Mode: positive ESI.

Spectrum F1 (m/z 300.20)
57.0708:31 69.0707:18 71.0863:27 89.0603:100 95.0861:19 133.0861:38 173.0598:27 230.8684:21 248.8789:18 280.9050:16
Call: Low-mass fragments fit 95.0861 C7H11+, 89.0603 C4H9O2+, 71.0863 C5H11+, 69.0707 C5H9+. Commonly read as 89.0603 (polyethylene glycol unit), though other structures fit. No confident formula. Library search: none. RT 19.1 min.

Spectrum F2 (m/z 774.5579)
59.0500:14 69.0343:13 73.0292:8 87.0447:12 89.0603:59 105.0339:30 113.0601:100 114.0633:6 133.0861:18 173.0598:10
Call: Low-mass fragments fit 113.0601 C6H9O2+, 89.0603 C4H9O2+, 87.0447 C4H7O2+, 73.0292 C3H5O2+, 69.0343 C4H5O+, 59.0500 C3H7O+. Commonly read as 89.0603 (polyethylene glycol unit), though other structures fit. No confident formula. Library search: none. RT 19.1 min.

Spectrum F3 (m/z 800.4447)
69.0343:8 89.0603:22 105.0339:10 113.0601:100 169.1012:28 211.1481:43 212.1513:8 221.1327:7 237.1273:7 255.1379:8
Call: Low-mass fragments fit 113.0601 C6H9O2+, 89.0603 C4H9O2+, 69.0343 C4H5O+. Commonly read as 89.0603 (polyethylene glycol unit), though other structures fit. No confident formula. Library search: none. RT 19.1 min.

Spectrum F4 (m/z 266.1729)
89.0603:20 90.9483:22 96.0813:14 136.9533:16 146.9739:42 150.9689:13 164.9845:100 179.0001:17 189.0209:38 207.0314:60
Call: Low-mass fragments fit 96.0813 C6H10N+, 89.0603 C4H9O2+. Commonly read as 89.0603 (polyethylene glycol unit), though other structures fit. No confident formula. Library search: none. RT 19.2 min.

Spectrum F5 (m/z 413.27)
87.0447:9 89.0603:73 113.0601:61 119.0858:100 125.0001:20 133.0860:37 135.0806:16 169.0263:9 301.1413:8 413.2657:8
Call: Low-mass fragments fit 119.0858 C9H11+, 113.0601 C6H9O2+, 89.0603 C4H9O2+, 87.0447 C4H7O2+. Commonly read as 89.0603 (polyethylene glycol unit), though other structures fit. No confident formula. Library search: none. RT 19.2 min.

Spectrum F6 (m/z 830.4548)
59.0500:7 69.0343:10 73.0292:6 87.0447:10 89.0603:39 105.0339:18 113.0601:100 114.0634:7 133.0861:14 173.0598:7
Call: Low-mass fragments fit 113.0601 C6H9O2+, 89.0603 C4H9O2+, 87.0447 C4H7O2+, 73.0292 C3H5O2+, 69.0343 C4H5O+, 59.0500 C3H7O+. Commonly read as 89.0603 (polyethylene glycol unit), though other structures fit. No confident formula. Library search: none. RT 19.2 min.

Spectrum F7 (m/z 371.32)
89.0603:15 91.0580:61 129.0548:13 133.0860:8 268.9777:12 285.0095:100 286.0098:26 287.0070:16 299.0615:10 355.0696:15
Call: Reads as siloxane background ion. RT 19.2 min.

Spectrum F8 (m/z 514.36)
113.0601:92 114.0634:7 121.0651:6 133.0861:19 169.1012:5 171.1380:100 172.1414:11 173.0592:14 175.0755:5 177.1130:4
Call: Low-mass fragments fit 121.0651 C8H9O+, 113.0601 C6H9O2+. No confident formula. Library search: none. RT 19.2 min.

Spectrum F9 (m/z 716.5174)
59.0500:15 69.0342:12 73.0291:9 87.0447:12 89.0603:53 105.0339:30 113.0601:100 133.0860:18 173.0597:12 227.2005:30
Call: Low-mass fragments fit 113.0601 C6H9O2+, 89.0603 C4H9O2+, 87.0447 C4H7O2+, 73.0291 C3H5O2+, 69.0342 C4H5O+, 59.0500 C3H7O+. Commonly read as 89.0603 (polyethylene glycol unit), though other structures fit. No confident formula. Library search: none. RT 19.2 min.

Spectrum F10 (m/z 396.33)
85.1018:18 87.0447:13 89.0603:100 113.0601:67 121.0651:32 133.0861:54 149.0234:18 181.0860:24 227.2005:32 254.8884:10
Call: Low-mass fragments fit 121.0651 C8H9O+, 113.0601 C6H9O2+, 89.0603 C4H9O2+, 87.0447 C4H7O2+, 85.1018 C6H13+. Commonly read as 89.0603 (polyethylene glycol unit), though other structures fit. No confident formula. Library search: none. RT 19.3 min.

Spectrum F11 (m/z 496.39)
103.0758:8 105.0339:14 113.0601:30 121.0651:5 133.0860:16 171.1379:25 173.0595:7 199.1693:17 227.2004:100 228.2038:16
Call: Low-mass fragments fit 113.0601 C6H9O2+, 103.0758 C5H11O2+. No confident formula. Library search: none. RT 19.3 min.

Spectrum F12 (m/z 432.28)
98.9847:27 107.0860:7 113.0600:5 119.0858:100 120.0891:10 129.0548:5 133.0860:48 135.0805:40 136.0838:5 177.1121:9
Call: Low-mass fragments fit 119.0858 C9H11+, 107.0860 C8H11+. No confident formula. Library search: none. RT 19.3 min.

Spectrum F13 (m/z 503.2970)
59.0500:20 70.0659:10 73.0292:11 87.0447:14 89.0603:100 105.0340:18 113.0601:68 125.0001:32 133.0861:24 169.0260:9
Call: Low-mass fragments fit 113.0601 C6H9O2+, 89.0603 C4H9O2+, 87.0447 C4H7O2+, 73.0292 C3H5O2+, 70.0659 C4H8N+, 59.0500 C3H7O+. Commonly read as 89.0603 (polyethylene glycol unit), though other structures fit. No confident formula. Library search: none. RT 19.3 min.

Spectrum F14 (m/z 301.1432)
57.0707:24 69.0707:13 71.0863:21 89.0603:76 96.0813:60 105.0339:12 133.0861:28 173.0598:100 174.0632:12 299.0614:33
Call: Low-mass fragments fit 96.0813 C6H10N+, 89.0603 C4H9O2+, 71.0863 C5H11+, 69.0707 C5H9+. Commonly read as 89.0603 (polyethylene glycol unit), though other structures fit. No confident formula. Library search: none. RT 19.3 min.

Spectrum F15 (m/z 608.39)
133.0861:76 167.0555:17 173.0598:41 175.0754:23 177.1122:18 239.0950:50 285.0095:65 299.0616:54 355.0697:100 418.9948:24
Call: Reads as siloxane background ion. RT 19.3 min.

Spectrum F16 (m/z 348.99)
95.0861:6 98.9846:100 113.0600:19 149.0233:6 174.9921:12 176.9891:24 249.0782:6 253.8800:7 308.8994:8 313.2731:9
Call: Low-mass fragments fit 113.0600 C6H9O2+, 95.0861 C7H11+. No confident formula. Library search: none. RT 19.3 min.

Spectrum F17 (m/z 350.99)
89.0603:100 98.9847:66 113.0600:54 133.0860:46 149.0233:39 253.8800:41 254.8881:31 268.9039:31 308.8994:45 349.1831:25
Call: Low-mass fragments fit 113.0600 C6H9O2+, 89.0603 C4H9O2+. Commonly read as 89.0603 (polyethylene glycol unit), though other structures fit. No confident formula. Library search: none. RT 19.4 min.

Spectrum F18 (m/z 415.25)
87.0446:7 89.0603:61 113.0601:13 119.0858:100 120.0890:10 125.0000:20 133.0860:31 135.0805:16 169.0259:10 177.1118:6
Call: Low-mass fragments fit 119.0858 C9H11+, 113.0601 C6H9O2+, 89.0603 C4H9O2+, 87.0446 C4H7O2+. Commonly read as 89.0603 (polyethylene glycol unit), though other structures fit. No confident formula. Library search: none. RT 19.4 min.

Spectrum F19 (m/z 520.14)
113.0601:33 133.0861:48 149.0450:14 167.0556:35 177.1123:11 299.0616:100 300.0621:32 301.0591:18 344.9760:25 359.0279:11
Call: Reads as siloxane background ion. RT 19.4 min.

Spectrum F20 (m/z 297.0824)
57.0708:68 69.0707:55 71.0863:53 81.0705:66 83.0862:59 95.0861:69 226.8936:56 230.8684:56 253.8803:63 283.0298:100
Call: Low-mass fragments fit 95.0861 C7H11+, 83.0862 C6H11+, 81.0705 C6H9+, 71.0863 C5H11+, 69.0707 C5H9+. No confident formula. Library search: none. RT 19.4 min.

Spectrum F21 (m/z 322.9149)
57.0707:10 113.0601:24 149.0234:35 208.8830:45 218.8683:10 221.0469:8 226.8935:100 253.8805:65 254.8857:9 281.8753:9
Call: Low-mass fragments fit 113.0601 C6H9O2+. No confident formula. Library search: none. RT 19.4 min.

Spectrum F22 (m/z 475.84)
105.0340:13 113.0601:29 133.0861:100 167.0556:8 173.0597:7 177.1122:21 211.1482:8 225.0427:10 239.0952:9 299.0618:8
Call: Low-mass fragments fit 113.0601 C6H9O2+. No confident formula. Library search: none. RT 19.4 min.

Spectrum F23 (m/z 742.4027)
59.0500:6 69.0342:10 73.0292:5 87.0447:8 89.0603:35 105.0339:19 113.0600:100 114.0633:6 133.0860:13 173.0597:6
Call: Low-mass fragments fit 113.0600 C6H9O2+, 89.0603 C4H9O2+, 87.0447 C4H7O2+, 69.0342 C4H5O+, 59.0500 C3H7O+. Commonly read as 89.0603 (polyethylene glycol unit), though other structures fit. No confident formula. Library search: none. RT 19.4 min.

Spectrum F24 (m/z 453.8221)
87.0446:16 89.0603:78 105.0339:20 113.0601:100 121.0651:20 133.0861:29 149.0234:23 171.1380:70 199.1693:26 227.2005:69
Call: Low-mass fragments fit 121.0651 C8H9O+, 113.0601 C6H9O2+, 89.0603 C4H9O2+, 87.0446 C4H7O2+. Commonly read as 89.0603 (polyethylene glycol unit), though other structures fit. No confident formula. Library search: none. RT 19.4 min.

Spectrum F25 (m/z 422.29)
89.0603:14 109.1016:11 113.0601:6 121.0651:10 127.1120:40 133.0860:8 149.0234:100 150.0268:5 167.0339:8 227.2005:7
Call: Low-mass fragments fit 127.1120 C8H15O+, 121.0651 C8H9O+, 113.0601 C6H9O2+, 109.1016 C8H13+, 89.0603 C4H9O2+. No confident formula. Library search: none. RT 19.4 min.

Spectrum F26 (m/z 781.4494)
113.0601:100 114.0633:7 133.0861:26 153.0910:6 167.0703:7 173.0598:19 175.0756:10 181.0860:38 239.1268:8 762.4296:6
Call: Low-mass fragments fit 113.0601 C6H9O2+. No confident formula. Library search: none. RT 19.5 min.

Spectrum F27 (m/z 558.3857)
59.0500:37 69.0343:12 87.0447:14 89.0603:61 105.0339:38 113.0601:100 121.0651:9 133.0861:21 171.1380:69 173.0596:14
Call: Low-mass fragments fit 121.0651 C8H9O+, 113.0601 C6H9O2+, 89.0603 C4H9O2+, 87.0447 C4H7O2+, 69.0343 C4H5O+, 59.0500 C3H7O+. Commonly read as 89.0603 (polyethylene glycol unit), though other structures fit. No confident formula. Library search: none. RT 19.5 min.

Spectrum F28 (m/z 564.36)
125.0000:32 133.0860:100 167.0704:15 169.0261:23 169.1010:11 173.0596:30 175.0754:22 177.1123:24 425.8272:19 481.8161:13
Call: No confident formula. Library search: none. RT 19.5 min.

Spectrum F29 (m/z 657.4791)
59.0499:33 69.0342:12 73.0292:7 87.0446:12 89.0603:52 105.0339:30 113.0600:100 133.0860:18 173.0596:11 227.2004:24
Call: Low-mass fragments fit 113.0600 C6H9O2+, 89.0603 C4H9O2+, 87.0446 C4H7O2+, 73.0292 C3H5O2+, 69.0342 C4H5O+, 59.0499 C3H7O+. Commonly read as 89.0603 (polyethylene glycol unit), though other structures fit. No confident formula. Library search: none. RT 19.5 min.

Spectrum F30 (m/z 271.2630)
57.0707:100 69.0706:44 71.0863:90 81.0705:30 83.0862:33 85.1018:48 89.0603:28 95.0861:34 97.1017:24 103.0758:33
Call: Low-mass fragments fit 103.0758 C5H11O2+, 97.1017 C7H13+, 89.0603 C4H9O2+, 85.1018 C6H13+, 83.0862 C6H11+, 71.0863 C5H11+, 69.0706 C5H9+. Commonly read as 89.0603 (polyethylene glycol unit), though other structures fit. No confident formula. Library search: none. RT 19.5 min.

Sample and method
Species: Theonella swinhoei
Instrument: Q Exactive
Sample metadata: material: whole sponge; strain: yellow chemotype
Project: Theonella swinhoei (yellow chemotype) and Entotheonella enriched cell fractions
